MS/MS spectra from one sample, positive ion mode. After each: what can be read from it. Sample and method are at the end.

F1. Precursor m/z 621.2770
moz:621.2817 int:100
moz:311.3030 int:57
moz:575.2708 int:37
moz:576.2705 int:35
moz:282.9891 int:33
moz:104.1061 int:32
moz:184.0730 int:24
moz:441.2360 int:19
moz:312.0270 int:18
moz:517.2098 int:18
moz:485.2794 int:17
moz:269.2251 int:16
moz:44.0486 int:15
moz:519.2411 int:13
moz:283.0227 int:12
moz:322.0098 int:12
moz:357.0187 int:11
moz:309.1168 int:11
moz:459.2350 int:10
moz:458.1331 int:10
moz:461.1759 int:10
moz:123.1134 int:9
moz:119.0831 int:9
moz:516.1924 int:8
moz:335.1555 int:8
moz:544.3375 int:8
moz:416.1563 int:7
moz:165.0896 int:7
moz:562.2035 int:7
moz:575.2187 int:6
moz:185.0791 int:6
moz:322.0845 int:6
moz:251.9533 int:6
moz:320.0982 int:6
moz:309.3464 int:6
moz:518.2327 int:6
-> Mass differences fit CH2O2 to 575.2708, C3H9N to 562.2035. By mass alone: 104.1061 C5H14NO+, 44.0486 C2H6N+. Often a marker: 104.1061 (choline); isomers are possible.

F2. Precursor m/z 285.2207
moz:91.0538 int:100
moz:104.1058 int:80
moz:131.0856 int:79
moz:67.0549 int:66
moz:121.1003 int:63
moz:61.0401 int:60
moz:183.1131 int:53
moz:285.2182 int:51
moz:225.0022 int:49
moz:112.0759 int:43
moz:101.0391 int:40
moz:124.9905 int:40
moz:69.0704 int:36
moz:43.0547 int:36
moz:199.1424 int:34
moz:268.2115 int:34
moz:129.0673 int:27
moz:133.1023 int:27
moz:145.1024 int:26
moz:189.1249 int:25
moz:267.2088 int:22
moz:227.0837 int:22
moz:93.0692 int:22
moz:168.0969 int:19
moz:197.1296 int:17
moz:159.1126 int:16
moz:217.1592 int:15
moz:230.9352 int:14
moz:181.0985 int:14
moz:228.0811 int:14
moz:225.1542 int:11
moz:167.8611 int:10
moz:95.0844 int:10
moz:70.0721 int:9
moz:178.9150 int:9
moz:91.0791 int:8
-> Mass differences fit C5H8 to 217.1592. By mass alone: 131.0856 C10H11+, 121.1003 C9H13+, 101.0391 C8H5+, 93.0692 C7H9+, 91.0538 C7H7+, 69.0704 C5H9+, 67.0549 C5H7+, 43.0547 C3H7+. Often a marker: 91.0538 (benzyl or tropylium); isomers are possible.

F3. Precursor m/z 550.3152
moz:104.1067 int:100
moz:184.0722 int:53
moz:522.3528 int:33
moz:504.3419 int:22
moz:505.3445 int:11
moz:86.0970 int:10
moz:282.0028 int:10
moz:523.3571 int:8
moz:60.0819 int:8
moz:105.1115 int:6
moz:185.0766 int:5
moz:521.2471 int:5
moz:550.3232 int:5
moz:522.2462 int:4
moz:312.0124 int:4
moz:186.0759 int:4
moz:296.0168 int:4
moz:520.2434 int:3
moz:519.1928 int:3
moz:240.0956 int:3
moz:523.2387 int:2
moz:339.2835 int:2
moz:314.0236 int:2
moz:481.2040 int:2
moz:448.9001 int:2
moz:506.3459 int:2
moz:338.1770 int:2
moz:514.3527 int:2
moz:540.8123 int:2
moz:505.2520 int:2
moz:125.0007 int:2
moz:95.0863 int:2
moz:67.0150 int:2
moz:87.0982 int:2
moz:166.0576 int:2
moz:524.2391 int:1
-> By mass alone: 104.1067 C5H14NO+, 86.0970 C5H12N+. Often a marker: 104.1067 (choline); isomers are possible.

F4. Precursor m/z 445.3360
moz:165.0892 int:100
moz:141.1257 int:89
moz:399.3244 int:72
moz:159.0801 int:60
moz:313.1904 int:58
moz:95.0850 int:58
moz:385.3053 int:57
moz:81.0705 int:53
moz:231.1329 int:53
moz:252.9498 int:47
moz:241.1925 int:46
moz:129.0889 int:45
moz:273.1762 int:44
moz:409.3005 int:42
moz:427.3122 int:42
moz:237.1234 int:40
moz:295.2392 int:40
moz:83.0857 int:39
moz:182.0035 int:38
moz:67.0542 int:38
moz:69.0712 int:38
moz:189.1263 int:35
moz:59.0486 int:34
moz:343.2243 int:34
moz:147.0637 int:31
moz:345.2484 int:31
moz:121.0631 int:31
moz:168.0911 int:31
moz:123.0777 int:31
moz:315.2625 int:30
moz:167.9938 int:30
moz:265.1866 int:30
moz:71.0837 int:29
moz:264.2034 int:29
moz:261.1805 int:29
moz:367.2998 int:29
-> By mass alone: 95.0850 C7H11+, 83.0857 C6H11+, 81.0705 C6H9+, 67.0542 C5H7+, 59.0486 C3H7O+.

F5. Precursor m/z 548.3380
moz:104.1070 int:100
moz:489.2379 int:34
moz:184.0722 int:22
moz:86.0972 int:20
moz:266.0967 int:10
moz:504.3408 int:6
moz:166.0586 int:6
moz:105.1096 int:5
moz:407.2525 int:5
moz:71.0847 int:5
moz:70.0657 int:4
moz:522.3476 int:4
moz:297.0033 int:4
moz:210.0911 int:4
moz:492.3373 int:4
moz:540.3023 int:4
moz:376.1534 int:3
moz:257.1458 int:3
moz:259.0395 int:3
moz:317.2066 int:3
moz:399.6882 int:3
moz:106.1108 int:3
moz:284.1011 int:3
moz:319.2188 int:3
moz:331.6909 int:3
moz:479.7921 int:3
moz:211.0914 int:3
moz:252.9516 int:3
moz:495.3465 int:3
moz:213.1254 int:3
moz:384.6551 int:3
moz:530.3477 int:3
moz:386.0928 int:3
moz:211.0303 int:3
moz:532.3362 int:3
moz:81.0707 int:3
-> By mass alone: 104.1070 C5H14NO+, 86.0972 C5H12N+. Often a marker: 104.1070 (choline); isomers are possible.

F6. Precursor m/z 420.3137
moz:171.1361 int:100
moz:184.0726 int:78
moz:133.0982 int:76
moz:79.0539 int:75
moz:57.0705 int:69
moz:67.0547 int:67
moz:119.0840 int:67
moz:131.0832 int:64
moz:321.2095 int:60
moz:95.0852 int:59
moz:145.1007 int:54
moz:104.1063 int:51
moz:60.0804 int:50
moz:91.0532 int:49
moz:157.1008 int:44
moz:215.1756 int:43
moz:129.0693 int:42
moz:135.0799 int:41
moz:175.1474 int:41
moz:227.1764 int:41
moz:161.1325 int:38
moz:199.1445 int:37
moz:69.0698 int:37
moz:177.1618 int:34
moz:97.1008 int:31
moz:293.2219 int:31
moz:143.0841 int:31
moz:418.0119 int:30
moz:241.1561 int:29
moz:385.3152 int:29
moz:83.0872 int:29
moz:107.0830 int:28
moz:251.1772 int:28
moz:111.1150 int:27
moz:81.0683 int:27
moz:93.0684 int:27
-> By mass alone: 161.1325 C12H17+, 157.1008 C12H13+, 145.1007 C11H13+, 129.0693 C10H9+, 104.1063 C5H14NO+, 97.1008 C7H13+, 95.0852 C7H11+, 79.0539 C6H7+, 69.0698 C5H9+, 67.0547 C5H7+, 60.0804 C3H10N+, 57.0705 C4H9+. Often a marker: 104.1063 (choline); isomers are possible.

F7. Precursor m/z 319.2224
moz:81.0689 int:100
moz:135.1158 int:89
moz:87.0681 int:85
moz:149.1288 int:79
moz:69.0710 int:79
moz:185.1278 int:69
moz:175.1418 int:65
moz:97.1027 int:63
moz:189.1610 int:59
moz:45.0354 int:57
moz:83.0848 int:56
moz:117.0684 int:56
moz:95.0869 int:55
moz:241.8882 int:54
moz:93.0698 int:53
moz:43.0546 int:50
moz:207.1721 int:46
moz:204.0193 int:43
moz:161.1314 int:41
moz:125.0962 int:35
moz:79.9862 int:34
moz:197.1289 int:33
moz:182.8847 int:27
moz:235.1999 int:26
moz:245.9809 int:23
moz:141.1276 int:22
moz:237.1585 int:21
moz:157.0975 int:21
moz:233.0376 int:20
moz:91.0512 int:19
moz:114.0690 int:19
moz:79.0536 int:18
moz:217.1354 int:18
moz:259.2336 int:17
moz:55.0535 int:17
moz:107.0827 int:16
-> By mass alone: 141.1276 C9H17O+, 125.0962 C8H13O+, 93.0698 C7H9+, 83.0848 C6H11+, 79.0536 C6H7+, 55.0535 C4H7+, 43.0546 C3H7+.

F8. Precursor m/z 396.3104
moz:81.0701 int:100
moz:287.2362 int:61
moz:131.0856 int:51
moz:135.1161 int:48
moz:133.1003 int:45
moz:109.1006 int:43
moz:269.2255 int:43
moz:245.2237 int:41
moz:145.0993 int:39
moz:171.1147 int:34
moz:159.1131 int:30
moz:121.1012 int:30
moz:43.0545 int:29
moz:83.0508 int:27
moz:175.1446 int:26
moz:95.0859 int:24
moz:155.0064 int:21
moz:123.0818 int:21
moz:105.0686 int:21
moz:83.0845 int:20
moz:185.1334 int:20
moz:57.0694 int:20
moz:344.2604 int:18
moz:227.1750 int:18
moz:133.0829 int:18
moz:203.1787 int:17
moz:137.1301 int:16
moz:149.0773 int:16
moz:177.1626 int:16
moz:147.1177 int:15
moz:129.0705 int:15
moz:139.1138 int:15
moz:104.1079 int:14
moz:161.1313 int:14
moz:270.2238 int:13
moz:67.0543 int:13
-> Likely formula C23H38O4 ([M+NH4]+, ion C23H42NO4+).
Peak formulas, by exact mass: m/z 43.0545 C3H7+; m/z 57.0694 C4H9+; m/z 67.0543 C5H7+; m/z 81.0701 C6H9+; m/z 83.0845 C6H11+; m/z 95.0859 C7H11+; m/z 109.1006 C8H13+; m/z 121.1012 C9H13+; m/z 129.0705 C10H9+; m/z 131.0856 C10H11+; m/z 133.1003 C10H13+; m/z 135.1161 C10H15+; m/z 177.1626 C13H21+; m/z 203.1787 C15H23+; m/z 269.2255 C20H29+; m/z 287.2362 C20H31O+

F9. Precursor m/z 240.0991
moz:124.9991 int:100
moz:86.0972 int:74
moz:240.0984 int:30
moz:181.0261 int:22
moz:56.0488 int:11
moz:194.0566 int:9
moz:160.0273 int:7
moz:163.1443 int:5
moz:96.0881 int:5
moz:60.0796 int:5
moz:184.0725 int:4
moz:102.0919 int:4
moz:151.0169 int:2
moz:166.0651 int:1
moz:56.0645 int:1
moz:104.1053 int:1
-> Ion formula C8H19NO5P+; adduct and structure open. Likely class: Organic phosphoric acids and derivatives.
Chance of each structure: Glycero-3-phosphocholine, C[N+](C)(C)CCOP(=O)([O-])OCC(O)CO as [M+H-H2O]+ (0.30); C[N+](C)(C)CCOP(=O)(O)OCCC=O as [M]+ (0.21); C[N+](C)(C)CCOP(=O)([O-])OCC1CO1 as [M+H]+ (0.06); 2-oxopropyl 2-(trimethylazaniumyl)ethyl phosphate, CC(=O)COP(=O)([O-])OCC[N+](C)(C)C as [M]+ (0.06); none of these (0.37)
Peak formulas, by exact mass: m/z 56.0488 C3H6N+; m/z 86.0972 C5H12N+; m/z 124.9991 C2H6O4P+; m/z 181.0261 C5H10O5P+ (C3H9N lost); m/z 184.0725 C5H15NO4P+ (C3H4O lost); m/z 194.0566 C6H13NO4P+ (C2H6O lost); m/z 240.0984 precursor

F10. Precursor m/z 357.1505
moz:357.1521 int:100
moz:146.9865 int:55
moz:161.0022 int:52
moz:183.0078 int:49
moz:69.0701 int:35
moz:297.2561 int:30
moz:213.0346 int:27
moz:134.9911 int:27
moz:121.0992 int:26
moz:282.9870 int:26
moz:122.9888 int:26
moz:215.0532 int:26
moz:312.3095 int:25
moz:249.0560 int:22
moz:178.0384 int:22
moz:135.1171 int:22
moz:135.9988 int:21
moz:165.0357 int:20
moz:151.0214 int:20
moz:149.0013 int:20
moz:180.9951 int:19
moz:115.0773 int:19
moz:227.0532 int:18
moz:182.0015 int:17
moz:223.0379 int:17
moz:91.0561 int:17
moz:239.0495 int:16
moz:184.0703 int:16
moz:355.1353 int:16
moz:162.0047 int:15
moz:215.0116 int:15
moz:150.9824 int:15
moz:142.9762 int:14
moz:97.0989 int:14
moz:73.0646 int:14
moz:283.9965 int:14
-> By mass alone: 135.1171 C10H15+, 69.0701 C5H9+.

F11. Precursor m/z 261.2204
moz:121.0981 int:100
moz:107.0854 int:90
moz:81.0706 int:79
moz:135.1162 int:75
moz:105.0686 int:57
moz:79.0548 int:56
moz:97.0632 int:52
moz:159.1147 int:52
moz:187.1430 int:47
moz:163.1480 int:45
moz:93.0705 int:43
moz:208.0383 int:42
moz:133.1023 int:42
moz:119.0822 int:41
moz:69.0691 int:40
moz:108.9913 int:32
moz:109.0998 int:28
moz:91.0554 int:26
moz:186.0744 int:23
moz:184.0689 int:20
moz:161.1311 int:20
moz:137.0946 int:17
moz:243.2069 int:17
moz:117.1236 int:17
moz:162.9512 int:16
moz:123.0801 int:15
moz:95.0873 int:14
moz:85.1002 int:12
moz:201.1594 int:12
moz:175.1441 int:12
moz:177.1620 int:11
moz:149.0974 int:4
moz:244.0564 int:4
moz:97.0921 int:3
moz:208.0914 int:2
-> Ion formula C18H29O+; adduct and structure open.

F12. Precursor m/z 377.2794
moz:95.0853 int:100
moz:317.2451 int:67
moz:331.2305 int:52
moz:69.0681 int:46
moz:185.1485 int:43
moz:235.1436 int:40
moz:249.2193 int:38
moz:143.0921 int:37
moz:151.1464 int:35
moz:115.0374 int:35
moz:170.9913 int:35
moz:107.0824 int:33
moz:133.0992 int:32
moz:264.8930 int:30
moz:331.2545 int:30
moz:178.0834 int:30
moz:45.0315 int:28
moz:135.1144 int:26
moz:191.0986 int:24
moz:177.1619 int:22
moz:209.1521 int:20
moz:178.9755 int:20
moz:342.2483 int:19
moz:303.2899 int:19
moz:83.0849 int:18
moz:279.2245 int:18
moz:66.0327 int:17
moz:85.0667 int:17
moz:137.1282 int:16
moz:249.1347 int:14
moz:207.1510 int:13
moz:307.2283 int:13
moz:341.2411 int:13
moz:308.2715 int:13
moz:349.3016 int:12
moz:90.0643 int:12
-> By mass alone: 143.0921 C5H11N4O+, 95.0853 C7H11+, 83.0849 C6H11+.

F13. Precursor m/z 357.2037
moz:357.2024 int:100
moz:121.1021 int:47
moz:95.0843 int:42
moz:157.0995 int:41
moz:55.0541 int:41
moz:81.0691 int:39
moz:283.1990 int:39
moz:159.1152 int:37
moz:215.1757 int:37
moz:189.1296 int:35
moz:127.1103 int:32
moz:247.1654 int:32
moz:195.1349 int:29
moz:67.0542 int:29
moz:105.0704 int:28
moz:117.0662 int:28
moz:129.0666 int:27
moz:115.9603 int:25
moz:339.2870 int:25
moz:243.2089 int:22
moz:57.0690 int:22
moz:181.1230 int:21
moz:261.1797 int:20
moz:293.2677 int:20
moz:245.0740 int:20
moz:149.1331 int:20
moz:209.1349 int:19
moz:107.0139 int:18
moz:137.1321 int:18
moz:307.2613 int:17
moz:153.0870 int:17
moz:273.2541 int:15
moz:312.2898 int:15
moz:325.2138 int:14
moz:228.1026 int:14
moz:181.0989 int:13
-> By mass alone: 149.1331 C11H17+, 137.1321 C10H17+, 105.0704 C8H9+, 81.0691 C6H9+, 67.0542 C5H7+, 57.0690 C4H9+, 55.0541 C4H7+.

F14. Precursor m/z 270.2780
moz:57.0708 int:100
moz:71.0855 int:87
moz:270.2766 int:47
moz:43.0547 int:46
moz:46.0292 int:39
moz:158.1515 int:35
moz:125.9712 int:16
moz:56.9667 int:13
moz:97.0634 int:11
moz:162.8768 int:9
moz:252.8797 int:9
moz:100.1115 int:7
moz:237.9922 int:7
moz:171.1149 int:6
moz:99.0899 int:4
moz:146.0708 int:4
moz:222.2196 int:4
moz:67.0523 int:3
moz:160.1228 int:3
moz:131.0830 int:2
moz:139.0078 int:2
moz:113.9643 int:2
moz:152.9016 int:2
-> Likely formula C17H35NO ([M+H]+, ion C17H36NO+).

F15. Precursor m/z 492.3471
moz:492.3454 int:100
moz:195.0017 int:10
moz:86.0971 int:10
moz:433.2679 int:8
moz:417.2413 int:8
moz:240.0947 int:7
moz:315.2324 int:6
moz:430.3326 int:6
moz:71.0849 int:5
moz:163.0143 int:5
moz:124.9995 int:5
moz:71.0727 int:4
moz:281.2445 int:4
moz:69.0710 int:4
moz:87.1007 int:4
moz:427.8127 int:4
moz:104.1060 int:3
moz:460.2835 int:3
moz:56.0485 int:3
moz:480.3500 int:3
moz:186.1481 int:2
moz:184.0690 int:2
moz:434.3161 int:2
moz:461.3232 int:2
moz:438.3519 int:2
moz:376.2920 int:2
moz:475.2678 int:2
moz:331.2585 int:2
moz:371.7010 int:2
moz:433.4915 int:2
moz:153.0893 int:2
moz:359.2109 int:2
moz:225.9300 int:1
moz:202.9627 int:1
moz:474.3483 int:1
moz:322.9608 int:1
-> By mass alone: 104.1060 C5H14NO+, 86.0971 C5H12N+, 71.0849 C5H11+. Often a marker: 104.1060 (choline), 86.0971 (leucine or isoleucine immonium); isomers are possible.

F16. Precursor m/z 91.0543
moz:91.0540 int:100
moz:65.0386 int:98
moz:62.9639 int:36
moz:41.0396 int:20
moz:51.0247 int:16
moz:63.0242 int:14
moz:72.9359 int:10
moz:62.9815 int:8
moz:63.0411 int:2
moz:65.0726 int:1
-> Ion formula probably C7H7+. This spectrum alone may not be enough to confirm it.
Peak formulas, by exact mass: m/z 65.0386 C5H5+ (C2H2 lost); m/z 91.0540 precursor

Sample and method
Organism: Homo sapiens
Instrument: 6545 Q-TOF LC/MS
Title: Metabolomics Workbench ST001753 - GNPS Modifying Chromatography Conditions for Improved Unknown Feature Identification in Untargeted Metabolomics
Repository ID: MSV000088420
